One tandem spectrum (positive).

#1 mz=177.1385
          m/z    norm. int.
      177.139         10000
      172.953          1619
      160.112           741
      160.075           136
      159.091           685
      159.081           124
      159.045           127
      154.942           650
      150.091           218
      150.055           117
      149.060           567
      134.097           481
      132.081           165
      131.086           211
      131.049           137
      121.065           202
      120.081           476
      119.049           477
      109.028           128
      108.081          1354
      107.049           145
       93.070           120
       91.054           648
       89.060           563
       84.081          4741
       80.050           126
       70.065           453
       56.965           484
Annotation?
C11H17N2+; most likely C11H16N2 as [M+H]+. No structure assigned. Estimated probability 0.72. RT = 36 s.
Peaks: 70.065: C4H8N+ | 84.081: C5H10N+ (loss of C6H7N) | 91.054: C7H7+ (loss of C4H10N2) | 108.081: C7H10N+ (loss of C4H7N) | 120.081: C8H10N+ (loss of C3H7N) | 131.086: C10H11+ (loss of CH6N2) | 134.097: C9H12N+ (loss of C2H5N) | 160.112: C11H14N+ (loss of NH3) | 177.139: C11H17N2+ precursor

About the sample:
Sample origin: Homo sapiens
Instrument: Q Exactive
Sample: time: waking; material: saliva; extract: 80% methanol
Study: SEED - Saliva Dataset
